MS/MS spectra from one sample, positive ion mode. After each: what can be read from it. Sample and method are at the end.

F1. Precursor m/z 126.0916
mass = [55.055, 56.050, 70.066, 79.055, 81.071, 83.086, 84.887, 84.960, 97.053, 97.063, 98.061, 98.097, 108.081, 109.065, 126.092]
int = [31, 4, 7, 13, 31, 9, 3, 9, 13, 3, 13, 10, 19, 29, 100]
ion = ["C4H7+ (loss of C3H5NO)", "C3H6N+ (loss of C4H6O)", "C4H8N+ (loss of C3H4O)", "C6H7+ (loss of CH5NO)", "C6H9+ (loss of CH3NO)", "C6H11+ (loss of HNCO)", "", "", "", "", "C5H8NO+ (loss of C2H4)", "C6H12N+ (loss of CO)", "C7H10N+ (loss of H2O)", "C7H9O+ (loss of NH3)", "C7H12NO+ (precursor)"]
Ion C7H12NO+, likely [M+H]+ of C7H11NO; structure open.
Ranked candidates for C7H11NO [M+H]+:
  4-ethyl-3-methyl-1,2-dihydropyrrol-5-one, CCC1=C(C)CNC1=O: 17%
  4-propyl-1,2-dihydropyrrol-5-one, CCCC1=CCNC1=O: 8%
  not listed: 75%

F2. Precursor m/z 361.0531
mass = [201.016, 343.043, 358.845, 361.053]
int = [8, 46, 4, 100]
ion = ["C9H6NaO4+", "C15H12NaO8+ (loss of H2O)", "", "C15H14NaO9+ (precursor)"]
Best ion formula, uncertain: C15H14NaO9+.

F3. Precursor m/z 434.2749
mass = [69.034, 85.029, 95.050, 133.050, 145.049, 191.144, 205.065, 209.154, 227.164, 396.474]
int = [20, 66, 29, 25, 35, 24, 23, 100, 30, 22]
ion = ["C4H5O+", "C4H5O2+", "C6H7O+", "C5H9O4+", "C6H9O4+", "C13H19O+", "C15H9O+", "C13H21O2+", "C13H23O3+", ""]
Best ion formula, uncertain: C21H40NO8+. The call may need more than this one scan.

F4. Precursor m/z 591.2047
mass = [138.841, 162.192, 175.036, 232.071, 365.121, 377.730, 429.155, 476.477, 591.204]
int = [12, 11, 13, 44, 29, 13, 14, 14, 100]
ion = ["", "", "C8H8NaO3+", "C11H13NaO4+•", "C16H22NaO8+", "", "C23H25O8+", "", "C27H36NaO13+ (precursor)"]
Best ion formula, uncertain: C27H36NaO13+.
Ranked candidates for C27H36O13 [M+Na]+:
  Citrusin B, COc1cc(C(O)C(CO)Oc2c(OC)cc(C=CCO)cc2OC)ccc1OC1OC(CO)C(O)C(O)C1O: 16%
  not listed: 84%

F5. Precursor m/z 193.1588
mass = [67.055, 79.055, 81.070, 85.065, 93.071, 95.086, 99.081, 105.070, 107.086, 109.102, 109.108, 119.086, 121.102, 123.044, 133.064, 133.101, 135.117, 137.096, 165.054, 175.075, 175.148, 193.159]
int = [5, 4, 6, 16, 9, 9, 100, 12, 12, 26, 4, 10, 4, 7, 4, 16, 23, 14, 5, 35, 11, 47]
ion = ["C5H7+", "C6H7+", "C6H9+", "C5H9O+", "C7H9+", "C7H11+ (loss of C6H10O)", "C6H11O+ (loss of C7H10)", "C8H9+ (loss of C5H12O)", "C8H11+ (loss of C5H10O)", "C8H13+ (loss of C5H8O)", "", "C9H11+ (loss of C4H10O)", "C9H13+ (loss of C4H8O)", "", "", "C10H13+ (loss of C3H8O)", "C10H15+ (loss of C3H6O)", "C9H13O+ (loss of C4H8)", "", "", "C13H19+ (loss of H2O)", "C13H21O+ (precursor)"]
Ion C13H21O+, likely [M+H]+ of C13H20O; structure open.
Ranked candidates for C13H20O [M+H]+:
  Ionone, CC(=O)C=CC1C(C)=CCCC1(C)C: 13%
  pseudoionone, CC(=O)C=CC=C(C)CCC=C(C)C: 13%
  Edulan II, CC1CC=C2C(C)(C)CC=CC2(C)O1: 3%
  not listed: 71%

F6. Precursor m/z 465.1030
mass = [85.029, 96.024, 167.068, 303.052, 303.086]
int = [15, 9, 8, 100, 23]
Composition C21H21O12+; not identified further.

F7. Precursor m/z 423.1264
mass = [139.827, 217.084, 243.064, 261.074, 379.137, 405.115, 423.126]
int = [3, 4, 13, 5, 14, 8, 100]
ion = ["", "C11H14NaO3+", "C12H12NaO4+", "C12H14NaO5+", "C17H24NaO8+ (loss of CO2)", "C18H22NaO9+ (loss of H2O)", "C18H24NaO10+ (precursor)"]
Ion C18H24NaO10+, likely [M+Na]+ of C18H24O10; structure open.

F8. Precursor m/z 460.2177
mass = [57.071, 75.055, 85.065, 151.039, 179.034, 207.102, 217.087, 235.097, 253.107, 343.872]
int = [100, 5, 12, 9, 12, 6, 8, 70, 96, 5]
ion = ["C4H9+", "", "C5H9O+", "C8H7O3+", "C9H7O4+", "C12H15O3+", "C13H13O3+", "C13H15O4+", "C13H17O5+", ""]
Best ion formula, uncertain: C21H34NO10+.

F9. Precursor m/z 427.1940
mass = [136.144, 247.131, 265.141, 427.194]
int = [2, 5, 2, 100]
ion = ["", "C13H20NaO3+", "C13H22NaO4+", "C19H32NaO9+ (precursor)"]
Ion C19H32NaO9+, likely [M+Na]+ of C19H32O9; structure open.

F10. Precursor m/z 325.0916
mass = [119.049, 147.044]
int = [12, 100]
ion = ["C8H7O+", "C9H7O2+"]
Best ion formula, uncertain: C15H17O8+.

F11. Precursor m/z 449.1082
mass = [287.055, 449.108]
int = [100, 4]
ion = ["C15H11O6+", "C21H21O11+ (precursor)"]
Composition C21H21O11+; not identified further. This scan alone may not settle the call.

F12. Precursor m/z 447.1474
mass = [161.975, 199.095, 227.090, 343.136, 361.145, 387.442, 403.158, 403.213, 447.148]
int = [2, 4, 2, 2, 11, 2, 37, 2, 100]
Precursor loses CO2 to 403.158.

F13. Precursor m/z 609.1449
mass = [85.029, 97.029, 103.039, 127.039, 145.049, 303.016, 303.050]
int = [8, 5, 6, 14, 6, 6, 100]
ion = ["C4H5O2+", "C5H5O2+", "C4H7O3+", "C6H7O3+", "C6H9O4+", "", "C15H11O7+"]
[M+H]+ of C27H28O16; a weak lead is CC(O)(CC(=O)O)CC(=O)OCC1OC(Oc2c(-c3ccc(O)c(O)c3)oc3cc(O)cc(O)c3c2=O)C(O)C(O)C1O or something close to it.
Ranked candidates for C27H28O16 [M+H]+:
  CC(O)(CC(=O)O)CC(=O)OCC1OC(Oc2c(-c3ccc(O)c(O)c3)oc3cc(O)cc(O)c3c2=O)C(O)C(O)C1O: 34%
  not listed: 66%

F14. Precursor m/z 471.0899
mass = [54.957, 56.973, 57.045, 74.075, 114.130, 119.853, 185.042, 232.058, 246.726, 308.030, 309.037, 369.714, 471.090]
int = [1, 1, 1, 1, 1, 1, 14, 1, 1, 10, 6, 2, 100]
ion = ["", "", "", "", "", "", "C6H10NaO5+", "C9H12O7+•", "", "C15H9NaO6+•", "C15H10NaO6+", "", "C21H20NaO11+ (precursor)"]
[M+Na]+ of C21H20O11; a weak lead is Kaempferol-3-O-glucoside, O=c1c(OC2OC(CO)C(O)C(O)C2O)c(-c2ccc(O)cc2)oc2cc(O)cc(O)c12 or something close to it. Likely class: Flavonoids.
Ranked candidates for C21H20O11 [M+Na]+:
  Kaempferol-3-O-glucoside, O=c1c(OC2OC(CO)C(O)C(O)C2O)c(-c2ccc(O)cc2)oc2cc(O)cc(O)c12: 67%
  O=c1c(OCC2OC(O)C(O)C(O)C2O)c(-c2ccc(O)cc2)oc2cc(O)cc(O)c12: 6%
  kaempferol 3-O-glucofuranoside, O=c1c(OC2OC(C(O)CO)C(O)C2O)c(-c2ccc(O)cc2)oc2cc(O)cc(O)c12: 4%
  not listed: 23%

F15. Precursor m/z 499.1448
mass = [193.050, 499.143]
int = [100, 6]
ion = ["C10H9O4+", "C22H27O13+ (precursor)"]
Best ion formula, uncertain: C22H27O13+.
Ranked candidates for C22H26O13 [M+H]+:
  COc1cc2ccc(=O)oc2cc1OC1OC(COC(=O)CC(C)(O)CC(=O)O)C(O)C(O)C1O: 24%
  not listed: 76%

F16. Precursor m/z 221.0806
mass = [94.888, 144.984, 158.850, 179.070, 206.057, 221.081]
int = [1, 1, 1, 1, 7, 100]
ion = ["", "", "", "C10H11O3+ (loss of C2H2O)", "C11H10O4+•", "C12H13O4+ (precursor)"]
Ion C12H13O4+, likely [M+H]+ of C12H12O4; structure open.
Ranked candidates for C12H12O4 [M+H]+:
  Eugenitin, COc1cc2oc(C)cc(=O)c2c(O)c1C: 34%
  1-(3,6-dimethoxy-1-benzofuran-2-yl)ethanone, COc1ccc2c(OC)c(C(C)=O)oc2c1: 6%
  not listed: 60%

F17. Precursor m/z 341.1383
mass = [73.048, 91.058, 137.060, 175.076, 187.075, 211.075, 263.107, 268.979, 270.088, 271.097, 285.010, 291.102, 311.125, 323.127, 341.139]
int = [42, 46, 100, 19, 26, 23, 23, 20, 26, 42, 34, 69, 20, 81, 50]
ion = ["", "", "C8H9O2+", "C11H11O2+", "C12H11O2+", "C14H11O2+", "C18H15O2+ (loss of C2H6O3)", "", "", "C16H15O4+ (loss of C4H6O)", "", "C19H15O3+ (loss of CH6O2)", "", "", "C20H21O5+ (precursor)"]
[M+H-H2O]+ of C20H22O6; a weak lead is pinoresinol, COc1cc(C2OCC3C(c4ccc(O)c(OC)c4)OCC23)ccc1O or something close to it.
Ranked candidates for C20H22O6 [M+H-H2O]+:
  pinoresinol, COc1cc(C2OCC3C(c4ccc(O)c(OC)c4)OCC23)ccc1O: 43%
  COc1ccc(C2OCC3C(c4ccc(OC)c(O)c4)OCC23)cc1O: 5%
  COc1cc(C2c3cc(O)c(OC)cc3CC3C(O)OCC23)ccc1O: 4%
  not listed: 48%

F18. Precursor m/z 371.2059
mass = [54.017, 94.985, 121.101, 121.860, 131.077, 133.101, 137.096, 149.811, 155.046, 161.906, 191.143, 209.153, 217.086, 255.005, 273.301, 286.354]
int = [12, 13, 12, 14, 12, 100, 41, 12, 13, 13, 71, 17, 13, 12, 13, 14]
Precursor loses C6H10O5 to 209.153, C6H12O6 to 191.143. By mass alone: 133.101 C10H13+, 121.101 C9H13+.

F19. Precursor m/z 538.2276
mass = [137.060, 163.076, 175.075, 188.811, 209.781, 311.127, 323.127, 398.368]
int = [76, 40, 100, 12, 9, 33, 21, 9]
ion = ["C8H9O2+", "C10H11O2+", "C11H11O2+", "", "", "", "", ""]
[M+NH4]+ of C26H32O11; a weak lead is COc1cc(C2Oc3c(OC)cc(C=CCO)cc3C2COC2OC(CO)C(O)C(O)C2O)ccc1O or something close to it. Likely class: 2-arylbenzofuran flavonoids.
Ranked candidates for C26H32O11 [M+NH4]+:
  Dehydrodiconiferyl alcohol 4-O-beta-D-glucopyranoside, COc1cc(C2Oc3c(OC)cc(C=CCO)cc3C2CO)ccc1OC1OC(CO)C(O)C(O)C1O: 30%
  COc1cc(C2Oc3c(OC)cc(C=CCO)cc3C2COC2OC(CO)C(O)C(O)C2O)ccc1O: 5%
  COc1cc(C2Oc3c(OC)cc(C=CCOC4OC(CO)C(O)C(O)C4O)cc3C2CO)ccc1O: 5%
  not listed: 60%
